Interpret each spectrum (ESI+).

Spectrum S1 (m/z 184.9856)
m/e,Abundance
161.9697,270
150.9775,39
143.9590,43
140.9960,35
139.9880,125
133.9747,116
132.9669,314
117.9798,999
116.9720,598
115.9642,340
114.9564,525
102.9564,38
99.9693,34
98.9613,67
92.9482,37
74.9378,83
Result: Likely inorganic or metal-containing ion. (p = 0.80). Retention 1219 s.

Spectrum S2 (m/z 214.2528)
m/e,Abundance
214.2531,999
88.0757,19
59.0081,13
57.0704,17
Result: Ion formula C14H32N+; adduct and structure open. Retention 1213 s.

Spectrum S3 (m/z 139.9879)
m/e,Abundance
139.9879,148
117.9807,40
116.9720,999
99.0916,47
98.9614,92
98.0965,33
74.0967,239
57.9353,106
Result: Reads as nickel adduct ion (NiC4H6N2+). (p = 0.60). Retention 1222 s.

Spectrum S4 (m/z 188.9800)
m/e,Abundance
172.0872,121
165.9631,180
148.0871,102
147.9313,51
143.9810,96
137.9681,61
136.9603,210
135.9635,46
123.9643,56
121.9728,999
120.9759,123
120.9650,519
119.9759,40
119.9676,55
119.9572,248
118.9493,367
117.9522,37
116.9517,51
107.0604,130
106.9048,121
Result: Likely inorganic or metal-containing ion. (p = 0.80). Retention 1227 s.

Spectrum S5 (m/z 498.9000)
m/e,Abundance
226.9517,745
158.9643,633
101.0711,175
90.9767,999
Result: Reads as salt cluster ion (C7H3O10F6Na6+). (p = 0.96). Retention 1221 s.

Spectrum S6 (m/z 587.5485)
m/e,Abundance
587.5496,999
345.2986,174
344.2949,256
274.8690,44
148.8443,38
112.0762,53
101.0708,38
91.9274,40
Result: Ion formula probably C36H72N2NaO2+. Another ion of the same compound would help confirm this. Retention 1210 s.

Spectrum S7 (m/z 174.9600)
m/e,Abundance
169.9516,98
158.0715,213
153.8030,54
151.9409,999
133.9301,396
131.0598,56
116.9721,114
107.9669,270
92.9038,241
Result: Likely inorganic or metal-containing ion. (p = 0.80). Retention 1210 s.

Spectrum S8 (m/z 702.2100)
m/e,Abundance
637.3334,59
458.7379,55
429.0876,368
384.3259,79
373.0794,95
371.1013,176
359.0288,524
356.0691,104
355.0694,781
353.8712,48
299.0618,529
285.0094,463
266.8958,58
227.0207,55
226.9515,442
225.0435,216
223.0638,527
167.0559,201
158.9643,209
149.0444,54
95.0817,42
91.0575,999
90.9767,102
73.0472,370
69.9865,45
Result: Likely siloxane background ion. (p = 0.95). Retention 1232 s.

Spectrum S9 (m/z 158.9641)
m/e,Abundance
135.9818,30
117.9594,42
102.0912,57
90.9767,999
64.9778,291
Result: Likely inorganic or metal-containing ion. (p = 0.80). Retention 1224 s.

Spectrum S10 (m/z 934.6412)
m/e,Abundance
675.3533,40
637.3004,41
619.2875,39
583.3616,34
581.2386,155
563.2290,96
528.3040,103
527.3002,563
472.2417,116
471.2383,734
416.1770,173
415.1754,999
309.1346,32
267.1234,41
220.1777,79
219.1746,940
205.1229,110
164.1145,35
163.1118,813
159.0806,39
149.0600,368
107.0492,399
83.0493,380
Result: [M+NH4]+ of C56H84O10; best candidate, uncertain: CC(C)(C)c1cc(CCC(=O)OCC(CO)(COC(=O)CCc2cc(C(C)(C)C)c(O)c(C(C)(C)C)c2)COC(=O)CCc2cc(C(C)(C)C)c(O)c(C(C)(C)C)c2)cc(C(C)(C)C)c1O. Likely class: Benzene and substituted derivatives. (p = 0.67). Retention 1232 s.
Structure candidates for C56H84O10 [M+NH4]+, most likely first: CC(C)(C)c1cc(CCC(=O)OCC(CO)(COC(=O)CCc2cc(C(C)(C)C)c(O)c(C(C)(C)C)c2)COC(=O)CCc2cc(C(C)(C)C)c(O)c(C(C)(C)C)c2)cc(C(C)(C)C)c1O: 67%; something else: 33%

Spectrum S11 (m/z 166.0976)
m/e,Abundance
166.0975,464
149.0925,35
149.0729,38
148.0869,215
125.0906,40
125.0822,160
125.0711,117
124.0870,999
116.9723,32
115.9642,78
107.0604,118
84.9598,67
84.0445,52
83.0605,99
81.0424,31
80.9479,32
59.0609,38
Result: Assigned ions: 148.0869 C8H10N3+, 125.0711 C6H9N2O+, 124.0870 C6H10N3+, 107.0604 C6H7N2+. C8H12N3O+; most likely C8H11N3O as [M+H]+. No structure assigned. (p = 0.87). Retention 1217 s.
Structure candidates for C8H11N3O [M+H]+, most likely first: N-(2,5-dimethylpyrimidin-4-yl)acetamide, CC(=O)Nc1nc(C)ncc1C (in silico): 9%; CC(=O)Nc1cnc(C)nc1C (in silico): 4%; CC(=O)Nc1nc(C)cnc1C (in silico): 4%; something else: 83%

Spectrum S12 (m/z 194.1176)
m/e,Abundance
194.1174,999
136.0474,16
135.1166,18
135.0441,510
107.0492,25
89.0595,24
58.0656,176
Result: [M]+ of C11H16NO2; best candidate, uncertain: (4-carboxyphenyl)methyl-trimethylazanium, C[N+](C)(C)Cc1ccc(C(=O)O)cc1. (p = 0.57). Retention 1226 s.
Structure candidates for C11H16NO2 [M]+, most likely first: (4-carboxyphenyl)methyl-trimethylazanium, C[N+](C)(C)Cc1ccc(C(=O)O)cc1: 57%; (3-carboxyphenyl)methyl-trimethylazanium, C[N+](C)(C)Cc1cccc(C(=O)O)c1: 6%; something else: 37%

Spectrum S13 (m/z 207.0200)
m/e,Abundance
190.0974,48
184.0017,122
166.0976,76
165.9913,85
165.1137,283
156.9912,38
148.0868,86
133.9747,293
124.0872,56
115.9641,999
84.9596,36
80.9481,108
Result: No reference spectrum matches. No formula scored well. Retention 1206 s.

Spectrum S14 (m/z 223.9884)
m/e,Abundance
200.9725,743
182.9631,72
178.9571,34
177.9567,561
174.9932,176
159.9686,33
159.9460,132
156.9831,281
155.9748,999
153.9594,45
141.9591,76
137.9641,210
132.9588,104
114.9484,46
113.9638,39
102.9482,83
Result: Likely inorganic or metal-containing ion. (p = 0.80). Retention 1220 s.

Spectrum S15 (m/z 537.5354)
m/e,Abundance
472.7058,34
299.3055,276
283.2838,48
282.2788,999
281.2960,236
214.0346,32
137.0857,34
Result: Tentatively N-[2-(hexadecanoylamino)ethyl]hexadecanamide, CCCCCCCCCCCCCCCC(=O)NCCNC(=O)CCCCCCCCCCCCCCC or a related isomer (C34H68N2O2, [M+H]+). Likely class: Fatty Acyls. (p = 0.68). Retention 1218 s.
Structure candidates for C34H68N2O2 [M+H]+, most likely first: N-[2-(hexadecanoylamino)ethyl]hexadecanamide, CCCCCCCCCCCCCCCC(=O)NCCNC(=O)CCCCCCCCCCCCCCC: 68%; something else: 32%

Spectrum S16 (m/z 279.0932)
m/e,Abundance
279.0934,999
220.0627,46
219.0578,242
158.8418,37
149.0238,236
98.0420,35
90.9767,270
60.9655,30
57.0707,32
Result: Ion formula C18H16OP+; adduct and structure open. A better scan would help confirm this. Retention 1220 s.

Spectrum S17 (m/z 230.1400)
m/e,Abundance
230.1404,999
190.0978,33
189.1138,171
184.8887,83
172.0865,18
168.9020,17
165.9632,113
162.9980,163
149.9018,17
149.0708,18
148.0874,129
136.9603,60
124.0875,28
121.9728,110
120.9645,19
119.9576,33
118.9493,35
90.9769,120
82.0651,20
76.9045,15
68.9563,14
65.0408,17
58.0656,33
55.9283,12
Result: Ion formula probably C12H16N5+. The call may need more than this one scan. Retention 1211 s.

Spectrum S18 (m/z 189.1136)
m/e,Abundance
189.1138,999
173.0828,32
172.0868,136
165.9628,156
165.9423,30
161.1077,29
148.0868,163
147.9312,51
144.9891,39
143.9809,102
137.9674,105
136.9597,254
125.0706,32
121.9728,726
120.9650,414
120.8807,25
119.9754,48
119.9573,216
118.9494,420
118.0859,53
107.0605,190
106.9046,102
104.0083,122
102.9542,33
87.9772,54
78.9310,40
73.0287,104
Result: Ion formula probably C10H13N4+. Another ion of the same compound would help confirm this. Much of the strong signal is not assigned to this ion. Retention 1213 s.

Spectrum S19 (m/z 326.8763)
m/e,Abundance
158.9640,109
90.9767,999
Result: Likely inorganic or metal-containing ion. (p = 0.80). Retention 1229 s.

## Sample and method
MS platform: Q-Exactive plus
Sample: run type: standard; material: NIH standard mixture; method: MS1 resolution 35K, TOP4; dose: concentration level 1
Dataset: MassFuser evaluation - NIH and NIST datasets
